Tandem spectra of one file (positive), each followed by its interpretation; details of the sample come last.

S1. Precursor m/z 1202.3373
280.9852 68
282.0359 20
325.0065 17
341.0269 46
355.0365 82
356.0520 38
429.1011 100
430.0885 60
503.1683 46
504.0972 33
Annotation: Likely siloxane background ion. A better scan would help confirm this. Retention time: 26.0 min.

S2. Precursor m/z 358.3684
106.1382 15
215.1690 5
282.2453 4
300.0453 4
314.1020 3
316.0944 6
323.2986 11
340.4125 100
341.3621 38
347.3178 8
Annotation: Ion formula probably C22H48NO2+. Retention time: 26.9 min.

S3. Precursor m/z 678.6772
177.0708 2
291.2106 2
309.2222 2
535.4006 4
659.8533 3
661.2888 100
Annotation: Ion formula probably C44H88NO3+. A better scan would help confirm this. Some main peaks are unassigned, so the spectrum may be mixed. Retention time: 26.2 min.

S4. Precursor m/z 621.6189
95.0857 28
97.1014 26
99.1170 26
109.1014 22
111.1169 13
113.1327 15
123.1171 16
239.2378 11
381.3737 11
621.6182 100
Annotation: Formula candidates: C41H81O3+ (score 0.82, explains 90%). If right, neutral C41H80O3, [M+H]+. Under C41H81O3+: main product ions: 381.3737 C25H49O2+, 239.2378 C16H31O+, 123.1171 C9H15+, 113.1327 C8H17+, 111.1169 C8H15+, 109.1014 C8H13+, 99.1170 C7H15+, 97.1014 C7H13+, 95.0857 C7H11+. Retention time: 26.7 min.

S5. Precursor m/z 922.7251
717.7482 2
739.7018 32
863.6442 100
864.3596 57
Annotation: Ion formula probably C52H102NNaO8P+. This ion alone may not settle the call. Retention time: 26.0 min.

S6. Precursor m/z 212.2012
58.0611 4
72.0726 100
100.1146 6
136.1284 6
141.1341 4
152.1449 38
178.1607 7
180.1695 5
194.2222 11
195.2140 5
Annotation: Ion formula probably C13H26NO+. Some main peaks are unassigned, so the spectrum may be mixed. Retention time: 26.2 min.

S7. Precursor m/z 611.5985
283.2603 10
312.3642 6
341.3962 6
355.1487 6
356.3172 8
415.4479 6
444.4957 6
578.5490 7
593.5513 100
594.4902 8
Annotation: The ion is C39H79O4+. A better scan would help confirm this. Some main peaks are unassigned, so the spectrum may be mixed. Retention time: 26.0 min.

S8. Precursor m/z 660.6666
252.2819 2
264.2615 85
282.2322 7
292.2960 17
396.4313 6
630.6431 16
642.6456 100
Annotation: Ion formula probably C44H86NO2+. A better scan would help confirm this. Some main peaks are unassigned, so the spectrum may be mixed. Retention time: 26.2 min.

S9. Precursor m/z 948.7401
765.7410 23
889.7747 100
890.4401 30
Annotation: Ion formula probably C54H104NNaO8P+. A better scan would help confirm this. Retention time: 25.9 min.

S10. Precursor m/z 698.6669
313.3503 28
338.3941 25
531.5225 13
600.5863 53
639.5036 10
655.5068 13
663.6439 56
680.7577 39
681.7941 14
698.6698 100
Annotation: Ion formula probably C43H88NO5+. Retention time: 26.7 min.

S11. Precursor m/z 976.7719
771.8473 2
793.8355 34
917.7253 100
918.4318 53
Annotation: Ion formula probably C56H108NNaO8P+. Likely class: Glycerophospholipids. A better scan would help confirm this. Retention time: 26.5 min.
Fragment ions: 917.7253 C53H101NNaO7P+•

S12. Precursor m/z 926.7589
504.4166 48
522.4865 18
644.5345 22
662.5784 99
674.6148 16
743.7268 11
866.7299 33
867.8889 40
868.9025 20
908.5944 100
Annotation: Ion formula probably C54H105NO8P+. This ion alone may not settle the call. Retention time: 25.8 min.

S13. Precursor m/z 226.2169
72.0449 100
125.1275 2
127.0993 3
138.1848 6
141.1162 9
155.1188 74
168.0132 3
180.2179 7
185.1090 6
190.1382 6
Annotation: Ion formula probably C14H28NO+. Retention time: 26.6 min.
Fragment ions: 72.0449 C3H6NO+

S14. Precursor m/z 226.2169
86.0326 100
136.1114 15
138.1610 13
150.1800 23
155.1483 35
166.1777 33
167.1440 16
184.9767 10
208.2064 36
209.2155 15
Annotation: Ion formula probably C14H28NO+. A better scan would help confirm this. Some main peaks are unassigned, so the spectrum may be mixed. Retention time: 26.9 min.

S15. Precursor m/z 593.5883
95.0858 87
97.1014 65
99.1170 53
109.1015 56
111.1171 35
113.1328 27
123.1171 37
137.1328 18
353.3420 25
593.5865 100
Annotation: Formula candidates: C39H77O3+ (score 0.80, explains 89%). If right, neutral C39H76O3, [M+H]+. Under C39H77O3+: main product ions: 353.3420 C23H45O2+, 137.1328 C10H17+, 123.1171 C9H15+, 113.1328 C8H17+, 111.1171 C8H15+, 109.1015 C8H13+, 99.1170 C7H15+, 97.1014 C7H13+, 95.0858 C7H11+. Retention time: 26.0 min.

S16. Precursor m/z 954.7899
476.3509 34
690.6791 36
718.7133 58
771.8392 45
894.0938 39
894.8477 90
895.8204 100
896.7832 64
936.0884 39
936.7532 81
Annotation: Ion formula probably C56H109NO8P+. This ion alone may not settle the call. Retention time: 26.8 min.

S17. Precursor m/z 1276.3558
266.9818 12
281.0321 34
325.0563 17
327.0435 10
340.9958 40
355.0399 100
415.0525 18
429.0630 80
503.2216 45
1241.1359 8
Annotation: Likely siloxane background ion. A better scan would help confirm this. Retention time: 26.3 min.

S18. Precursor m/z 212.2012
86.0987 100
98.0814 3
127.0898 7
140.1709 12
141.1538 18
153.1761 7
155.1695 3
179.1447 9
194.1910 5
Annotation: Ion formula probably C13H26NO+. Some main peaks are unassigned, so the spectrum may be mixed. Retention time: 25.8 min.

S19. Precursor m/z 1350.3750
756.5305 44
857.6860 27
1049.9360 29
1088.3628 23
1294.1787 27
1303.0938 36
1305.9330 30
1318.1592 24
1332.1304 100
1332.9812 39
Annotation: Likely siloxane background ion. A better scan would help confirm this. Retention time: 26.6 min.

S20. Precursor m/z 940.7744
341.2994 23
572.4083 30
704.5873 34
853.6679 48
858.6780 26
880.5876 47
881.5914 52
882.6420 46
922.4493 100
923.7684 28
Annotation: Ion formula probably C55H107NO8P+. Retention time: 26.3 min.

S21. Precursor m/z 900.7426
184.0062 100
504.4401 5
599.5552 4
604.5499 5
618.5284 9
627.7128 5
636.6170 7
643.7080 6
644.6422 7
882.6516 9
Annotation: The ion is C52H103NO8P+. A better scan would help confirm this. Retention time: 26.2 min.

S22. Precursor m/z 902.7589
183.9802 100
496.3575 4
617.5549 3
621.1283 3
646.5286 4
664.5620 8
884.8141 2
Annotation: Tentatively the lipid PC 44:0 (C52H104NO8P, [M+H]+). A better scan would help confirm this. Retention time: 26.7 min.

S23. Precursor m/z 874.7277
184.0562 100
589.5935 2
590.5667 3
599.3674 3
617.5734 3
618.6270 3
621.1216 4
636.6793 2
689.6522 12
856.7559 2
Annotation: Ion formula probably C50H101NO8P+. A better scan would help confirm this. Retention time: 26.1 min.

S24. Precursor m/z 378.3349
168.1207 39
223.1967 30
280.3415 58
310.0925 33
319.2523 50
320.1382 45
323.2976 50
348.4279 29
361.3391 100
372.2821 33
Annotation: The ion is C22H45NNaO2+. This ion alone may not settle the call. Some main peaks are unassigned, so the spectrum may be mixed. Retention time: 26.4 min.

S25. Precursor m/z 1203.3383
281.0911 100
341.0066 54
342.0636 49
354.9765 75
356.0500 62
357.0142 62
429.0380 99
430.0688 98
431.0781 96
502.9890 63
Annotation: Likely siloxane background ion. A better scan would help confirm this. Retention time: 26.0 min.

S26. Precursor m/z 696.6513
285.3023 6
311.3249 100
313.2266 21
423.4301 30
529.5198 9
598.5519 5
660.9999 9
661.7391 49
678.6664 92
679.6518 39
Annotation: Ion formula probably C43H86NO5+. Some main peaks are unassigned, so the spectrum may be mixed. Retention time: 26.0 min.

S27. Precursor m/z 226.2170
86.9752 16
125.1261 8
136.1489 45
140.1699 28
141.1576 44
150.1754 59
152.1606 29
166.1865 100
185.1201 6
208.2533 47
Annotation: Ion formula probably C14H28NO+. A better scan would help confirm this. Some main peaks are unassigned, so the spectrum may be mixed. Retention time: 26.1 min.

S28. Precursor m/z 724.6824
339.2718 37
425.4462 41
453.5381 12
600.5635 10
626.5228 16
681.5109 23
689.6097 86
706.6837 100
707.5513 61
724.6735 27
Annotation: Ion formula probably C45H90NO5+. A better scan would help confirm this. Some main peaks are unassigned, so the spectrum may be mixed. Retention time: 26.7 min.

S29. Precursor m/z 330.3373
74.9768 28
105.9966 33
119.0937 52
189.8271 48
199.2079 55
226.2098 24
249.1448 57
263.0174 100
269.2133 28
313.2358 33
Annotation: Ion formula probably C20H44NO2+. Some main peaks are unassigned, so the spectrum may be mixed. Retention time: 26.3 min.

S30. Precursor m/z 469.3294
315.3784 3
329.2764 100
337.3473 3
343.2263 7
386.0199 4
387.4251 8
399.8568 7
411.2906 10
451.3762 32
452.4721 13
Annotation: Ion formula probably C26H41N6O2+. A better scan would help confirm this. Retention time: 25.9 min.

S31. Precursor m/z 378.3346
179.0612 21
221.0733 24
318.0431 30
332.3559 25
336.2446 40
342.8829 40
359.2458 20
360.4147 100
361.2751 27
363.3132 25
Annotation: Ion formula probably C22H45NNaO2+. This ion alone may not settle the call. Some main peaks are unassigned, so the spectrum may be mixed. Retention time: 27.0 min.

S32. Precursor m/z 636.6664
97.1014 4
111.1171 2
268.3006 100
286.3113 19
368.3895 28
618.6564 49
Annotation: [M+H]+ of C42H85NO2; a weak lead is N-[(2S,3R)-3-hydroxyoctadecan-2-yl]tetracosanamide, CCCCCCCCCCCCCCCCCCCCCCCC(=O)NC(C)C(O)CCCCCCCCCCCCCCC or something close to it. Retention time: 26.1 min.
Ranked candidates for C42H85NO2 [M+H]+: 0.53 N-[(2S,3R)-3-hydroxyoctadecan-2-yl]tetracosanamide, CCCCCCCCCCCCCCCCCCCCCCCC(=O)NC(C)C(O)CCCCCCCCCCCCCCC | 0.05 N-(1-hydroxyoctadecan-2-yl)tetracosanamide, CCCCCCCCCCCCCCCCCCCCCCCC(=O)NC(CO)CCCCCCCCCCCCCCCC | 0.42 not listed
Fragment ions: 268.3006 C18H38N+ | 286.3113 C18H40NO+ | 368.3895 C24H50NO+ | 618.6564 C42H84NO+ (H2O lost)

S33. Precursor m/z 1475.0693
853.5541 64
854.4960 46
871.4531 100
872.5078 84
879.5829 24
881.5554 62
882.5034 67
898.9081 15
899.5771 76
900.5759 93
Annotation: Ion formula probably C81H154NO17P2+. Some main peaks are unassigned, so the spectrum may be mixed. Retention time: 25.9 min.

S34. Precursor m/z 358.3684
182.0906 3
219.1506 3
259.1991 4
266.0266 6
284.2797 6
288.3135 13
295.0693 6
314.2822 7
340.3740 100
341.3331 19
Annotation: Ion formula probably C22H48NO2+. Some main peaks are unassigned, so the spectrum may be mixed. Retention time: 26.2 min.

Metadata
Sample origin: Homo sapiens
MS platform: LTQ Orbitrap Velos
This injection: treatment: viral protein orf9b plasmid; time: 48 h; material: cells; strain: HEK293T
Data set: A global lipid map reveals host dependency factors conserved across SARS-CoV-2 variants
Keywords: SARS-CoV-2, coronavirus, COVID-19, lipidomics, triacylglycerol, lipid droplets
